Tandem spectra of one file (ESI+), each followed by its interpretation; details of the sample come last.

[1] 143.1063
(83.0872 29) (C6H11+ (loss of C2H4O2));
(97.1037 69);
(98.1028 23);
(125.0979 100) (C8H13O+ (loss of H2O));
(125.9029 8);
(126.0995 18);
(126.1488 12);
(143.1054 60) (precursor)
Interpretation: C8H15O2+; most likely C8H14O2 as [M+H]+. No structure assigned. This scan alone may not settle the call. Estimated probability 0.89. RT 2.7 min.
Possible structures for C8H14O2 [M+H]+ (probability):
  CCCC1CCCC(=O)O1 29%
  3-methyl-4-(2-methylpropyl)oxetan-2-one, CC(C)CC1OC(=O)C1C 7%
  gamma-Octanolactone, CCCCC1CCC(=O)O1 5%
  something else 59%

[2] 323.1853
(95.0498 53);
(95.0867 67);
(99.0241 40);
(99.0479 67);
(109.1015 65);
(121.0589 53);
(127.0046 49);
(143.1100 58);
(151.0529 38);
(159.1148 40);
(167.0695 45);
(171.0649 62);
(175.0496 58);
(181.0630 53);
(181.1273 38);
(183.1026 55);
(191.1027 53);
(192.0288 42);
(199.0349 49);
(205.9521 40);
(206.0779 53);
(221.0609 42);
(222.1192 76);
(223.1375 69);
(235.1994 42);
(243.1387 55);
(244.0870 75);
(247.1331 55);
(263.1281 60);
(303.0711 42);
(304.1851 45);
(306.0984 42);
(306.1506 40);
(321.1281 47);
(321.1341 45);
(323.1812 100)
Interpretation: Ion formula probably C18H27O5+. This spectrum alone may not be enough to confirm it. Some main peaks are unassigned, so the spectrum may be mixed. RT 3.5 min.

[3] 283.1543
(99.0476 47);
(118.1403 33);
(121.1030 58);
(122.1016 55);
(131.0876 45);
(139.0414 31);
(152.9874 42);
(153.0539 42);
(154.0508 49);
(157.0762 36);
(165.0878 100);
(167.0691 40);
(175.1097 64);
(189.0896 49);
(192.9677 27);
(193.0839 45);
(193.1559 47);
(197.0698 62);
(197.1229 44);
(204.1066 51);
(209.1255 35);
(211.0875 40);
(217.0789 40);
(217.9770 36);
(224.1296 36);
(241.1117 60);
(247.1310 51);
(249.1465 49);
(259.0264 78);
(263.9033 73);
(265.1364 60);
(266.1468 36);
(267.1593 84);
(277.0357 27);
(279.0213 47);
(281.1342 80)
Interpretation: Mass differences fit C6H10O5 to 121.1030. By mass alone: 121.1030 C9H13+. RT 2.4 min.

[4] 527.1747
(136.9639 14);
(141.0469 13);
(161.0975 13) (C11H13O+);
(163.0754 14) (C10H11O2+);
(233.0353 11);
(233.1235 13);
(242.1487 11);
(251.1293 14) (C14H19O4+);
(252.0752 15);
(253.1395 17);
(265.1016 13) (C21H13+);
(265.1395 15);
(267.1540 42);
(271.1164 27) (C13H19O6+);
(272.1155 13);
(280.1483 13);
(281.1106 14);
(281.1351 35) (C22H17+);
(282.1365 30);
(283.1501 56) (C22H19+);
(283.1917 13) (C16H27O4+);
(284.1443 13);
(286.0744 14);
(297.1658 12);
(309.1118 13);
(315.0219 15) (C8H11O13+);
(316.0514 12);
(317.0889 27) (C13H17O9+);
(317.1286 29);
(353.1726 13) (C22H25O4+);
(397.1143 13) (C18H21O10+);
(403.1214 11) (C17H23O11+);
(414.1556 15);
(425.1734 16);
(522.4916 12);
(527.1707 100) (precursor)
Interpretation: Ion formula probably C24H31O13+. This scan alone may not settle the call. Estimated probability 0.77. RT 2.6 min.

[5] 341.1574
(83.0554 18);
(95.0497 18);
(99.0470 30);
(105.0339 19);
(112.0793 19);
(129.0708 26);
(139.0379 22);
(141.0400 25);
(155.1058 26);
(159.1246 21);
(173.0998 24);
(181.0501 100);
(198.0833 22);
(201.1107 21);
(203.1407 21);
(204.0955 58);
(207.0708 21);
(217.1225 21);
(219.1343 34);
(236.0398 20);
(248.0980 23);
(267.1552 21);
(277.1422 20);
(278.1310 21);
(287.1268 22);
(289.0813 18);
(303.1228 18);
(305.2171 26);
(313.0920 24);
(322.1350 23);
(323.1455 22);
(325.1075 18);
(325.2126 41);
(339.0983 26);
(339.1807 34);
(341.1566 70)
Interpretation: Mass differences fit H2O to 323.1455, 3 H2O to 287.1268, CH2O2 + H2O to 277.1422, C2H2O3 to 267.1552. RT 3.2 min.

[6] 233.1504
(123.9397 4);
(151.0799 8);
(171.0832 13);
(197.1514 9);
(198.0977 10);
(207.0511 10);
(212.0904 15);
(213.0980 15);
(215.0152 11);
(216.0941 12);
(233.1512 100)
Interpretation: Composition C13H22NaO2+; not identified further. Another ion of the same compound would help confirm this. RT 3.6 min.

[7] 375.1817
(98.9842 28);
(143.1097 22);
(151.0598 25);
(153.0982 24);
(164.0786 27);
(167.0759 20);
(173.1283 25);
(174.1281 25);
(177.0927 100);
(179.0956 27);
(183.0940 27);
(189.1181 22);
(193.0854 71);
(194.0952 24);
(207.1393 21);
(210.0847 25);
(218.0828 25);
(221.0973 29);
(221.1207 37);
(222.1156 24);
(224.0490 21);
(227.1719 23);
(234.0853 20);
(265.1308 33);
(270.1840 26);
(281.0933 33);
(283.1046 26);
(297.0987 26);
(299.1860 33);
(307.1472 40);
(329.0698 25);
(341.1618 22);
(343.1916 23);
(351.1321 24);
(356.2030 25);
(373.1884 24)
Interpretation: Ion formula probably C21H27O6+. This scan alone may not settle the call. Some main peaks are unassigned, so the spectrum may be mixed. RT 3.1 min.

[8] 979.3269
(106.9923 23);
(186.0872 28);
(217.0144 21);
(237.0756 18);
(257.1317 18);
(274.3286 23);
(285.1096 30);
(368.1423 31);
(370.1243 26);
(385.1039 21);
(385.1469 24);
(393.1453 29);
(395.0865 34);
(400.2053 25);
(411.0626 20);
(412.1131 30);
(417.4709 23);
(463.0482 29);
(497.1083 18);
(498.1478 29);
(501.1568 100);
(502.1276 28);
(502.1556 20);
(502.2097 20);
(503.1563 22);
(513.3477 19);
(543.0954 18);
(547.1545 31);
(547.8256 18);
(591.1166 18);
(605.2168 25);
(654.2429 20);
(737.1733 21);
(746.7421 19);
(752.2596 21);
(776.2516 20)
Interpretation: Composition C40H60NaO26+; not identified further. This scan alone may not settle the call. Estimated probability 0.95. RT 2.3 min.

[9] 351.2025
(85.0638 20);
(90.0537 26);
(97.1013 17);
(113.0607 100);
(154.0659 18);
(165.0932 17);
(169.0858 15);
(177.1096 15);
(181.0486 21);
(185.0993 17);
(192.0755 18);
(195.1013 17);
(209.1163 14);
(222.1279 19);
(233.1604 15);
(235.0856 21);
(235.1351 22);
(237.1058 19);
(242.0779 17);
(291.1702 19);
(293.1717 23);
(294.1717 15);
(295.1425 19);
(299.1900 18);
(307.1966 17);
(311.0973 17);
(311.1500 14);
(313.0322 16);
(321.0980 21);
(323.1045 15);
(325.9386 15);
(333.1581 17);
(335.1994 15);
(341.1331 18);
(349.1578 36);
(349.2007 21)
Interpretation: Mass differences fit C4H8 to 295.1425. By mass alone: 97.1013 C7H13+, 90.0537 C3H8NO2+. RT 3.3 min.

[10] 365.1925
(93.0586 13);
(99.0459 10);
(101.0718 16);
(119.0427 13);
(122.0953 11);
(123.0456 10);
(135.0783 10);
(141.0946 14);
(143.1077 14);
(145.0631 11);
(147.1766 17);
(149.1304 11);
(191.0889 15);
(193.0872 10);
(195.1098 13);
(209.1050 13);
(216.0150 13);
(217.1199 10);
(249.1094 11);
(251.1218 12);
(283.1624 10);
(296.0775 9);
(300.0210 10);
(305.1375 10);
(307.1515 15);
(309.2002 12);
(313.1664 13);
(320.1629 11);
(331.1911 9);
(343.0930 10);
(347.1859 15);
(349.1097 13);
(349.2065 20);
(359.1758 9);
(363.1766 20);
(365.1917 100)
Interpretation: Ion formula probably C18H30NaO6+. This spectrum alone may not be enough to confirm it. RT 3.5 min.

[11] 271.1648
(84.0450 17) (C4H6NO+);
(97.1002 12) (C7H13+);
(101.0698 19) (C4H9N2O+);
(107.0846 14) (C8H11+);
(109.0617 16) (C2H9N2O3+);
(109.0804 18);
(111.0820 11) (C7H11O+);
(114.0889 12);
(125.0964 48) (C8H13O+);
(127.0761 14) (C7H11O2+);
(129.0652 15) (C5H9N2O2+);
(130.0484 36) (C5H8NO3+);
(131.0533 19);
(137.0944 13) (C9H13O+);
(138.0615 11);
(141.0894 12) (C8H13O2+);
(142.1275 15);
(147.0772 30) (C5H11N2O3+);
(151.1112 16) (C10H15O+);
(167.0690 12) (C9H11O3+);
(173.0574 12) (C6H9N2O4+ (loss of C7H14));
(173.1257 12);
(179.1036 16) (C6H15N2O4+ (loss of C7H8));
(185.0745 33);
(199.0287 11);
(208.1350 12) (C12H18NO2+ (loss of CH5NO2));
(209.1159 17) (C12H17O3+ (loss of CH6N2O));
(219.0927 17);
(223.0842 12);
(225.1085 13);
(253.0594 11);
(254.1350 11);
(255.1546 13);
(256.1290 16);
(256.1641 12);
(271.1651 100) (precursor)
Interpretation: Ion formula probably C13H23N2O4+. Likely class: Carboxylic acids and derivatives. Estimated probability 0.88. RT 3.1 min.

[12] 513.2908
(111.0815 23) (C7H11O+);
(111.1032 15);
(123.0763 16) (C3H11N2O3+);
(129.0655 31) (C5H9N2O2+);
(152.0849 18);
(167.0693 17) (C9H11O3+);
(181.0479 32);
(183.1428 19);
(195.0622 17) (C5H11N2O6+);
(211.1138 17) (C15H15O+);
(239.1431 24) (C17H19O+);
(241.1048 16);
(243.0765 15) (C13H11N2O3+);
(244.1271 16) (C10H18N3O4+);
(251.1152 16);
(253.0155 19);
(257.1478 100);
(261.1168 18) (C9H17N4O5+);
(265.1399 17) (C10H21N2O6+);
(267.1561 66);
(271.1147 19);
(273.0826 17) (C9H13N4O6+);
(283.1493 37) (C10H23N2O7+);
(295.0876 20) (C8H15N4O8+);
(295.1397 16);
(309.1647 17) (C12H25N2O7+);
(323.1388 18) (C14H19N4O5+);
(332.1300 19);
(343.1146 16) (C14H19N2O8+);
(366.9807 19);
(371.1087 16);
(382.1385 19);
(431.1999 17);
(432.1847 19);
(495.2218 16);
(511.2911 20)
Interpretation: Composition C24H41N4O8+; not identified further. This scan alone may not settle the call. Estimated probability 0.92. RT 2.8 min.

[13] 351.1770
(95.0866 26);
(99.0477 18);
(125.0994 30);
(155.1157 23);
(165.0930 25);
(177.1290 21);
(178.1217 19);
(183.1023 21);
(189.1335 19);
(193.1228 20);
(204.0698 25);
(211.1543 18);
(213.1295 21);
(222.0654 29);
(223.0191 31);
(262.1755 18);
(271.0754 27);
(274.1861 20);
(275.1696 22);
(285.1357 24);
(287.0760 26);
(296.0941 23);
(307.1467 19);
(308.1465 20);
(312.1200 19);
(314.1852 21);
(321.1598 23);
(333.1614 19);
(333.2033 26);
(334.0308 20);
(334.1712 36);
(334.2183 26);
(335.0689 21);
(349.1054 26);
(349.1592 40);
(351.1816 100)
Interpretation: Ion formula probably C17H28NaO6+. This spectrum alone may not be enough to confirm it. Some main peaks are unassigned, so the spectrum may be mixed. RT 3.1 min.

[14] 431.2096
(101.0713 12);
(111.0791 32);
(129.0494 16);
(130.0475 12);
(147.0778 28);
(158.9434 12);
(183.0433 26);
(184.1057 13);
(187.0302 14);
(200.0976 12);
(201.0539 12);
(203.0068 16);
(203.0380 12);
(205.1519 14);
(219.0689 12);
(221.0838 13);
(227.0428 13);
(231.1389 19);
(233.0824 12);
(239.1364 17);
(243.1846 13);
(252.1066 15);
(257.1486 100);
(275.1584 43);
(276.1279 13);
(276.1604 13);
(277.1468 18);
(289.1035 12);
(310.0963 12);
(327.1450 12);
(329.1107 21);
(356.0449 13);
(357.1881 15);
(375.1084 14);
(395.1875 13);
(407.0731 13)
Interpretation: Mass differences fit 2 H2O to 395.1875. By mass alone: 101.0713 C4H9N2O+. RT 2.0 min.

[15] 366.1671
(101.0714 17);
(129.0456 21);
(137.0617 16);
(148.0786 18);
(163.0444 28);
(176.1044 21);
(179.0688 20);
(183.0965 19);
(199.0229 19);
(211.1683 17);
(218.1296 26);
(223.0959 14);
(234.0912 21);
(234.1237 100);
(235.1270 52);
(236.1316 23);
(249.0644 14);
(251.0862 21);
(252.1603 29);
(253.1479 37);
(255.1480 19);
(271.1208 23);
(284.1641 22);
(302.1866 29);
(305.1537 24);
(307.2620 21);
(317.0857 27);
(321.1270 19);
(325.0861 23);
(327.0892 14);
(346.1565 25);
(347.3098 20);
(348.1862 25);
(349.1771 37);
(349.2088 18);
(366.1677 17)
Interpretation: Mass differences fit C5H8O4 to 234.1237. By mass alone: 101.0714 C4H9N2O+. RT 2.7 min.

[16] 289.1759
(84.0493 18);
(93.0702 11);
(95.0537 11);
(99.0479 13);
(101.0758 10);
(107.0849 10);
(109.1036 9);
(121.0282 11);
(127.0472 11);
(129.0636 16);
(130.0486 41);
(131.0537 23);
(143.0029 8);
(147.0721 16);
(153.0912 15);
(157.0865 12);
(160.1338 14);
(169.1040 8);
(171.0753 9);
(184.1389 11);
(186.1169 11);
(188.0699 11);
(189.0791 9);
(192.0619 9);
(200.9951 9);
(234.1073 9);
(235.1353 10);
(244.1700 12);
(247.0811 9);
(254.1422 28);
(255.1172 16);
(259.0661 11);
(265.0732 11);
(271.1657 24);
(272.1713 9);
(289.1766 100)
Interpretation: Ion formula probably C13H25N2O5+. This scan alone may not settle the call. RT 2.8 min.

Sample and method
Organism listed for the study: Homo sapiens
Mass spectrometer: maXis
Study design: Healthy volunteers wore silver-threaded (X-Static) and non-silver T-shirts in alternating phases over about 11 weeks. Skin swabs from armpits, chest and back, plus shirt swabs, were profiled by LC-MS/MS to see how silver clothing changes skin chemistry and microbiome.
Sample metadata: material: shirt swab; method: reverse phase C18, positive ESI, Maxis Impact II; time: Week 8
Data set: Lululemon clothes study
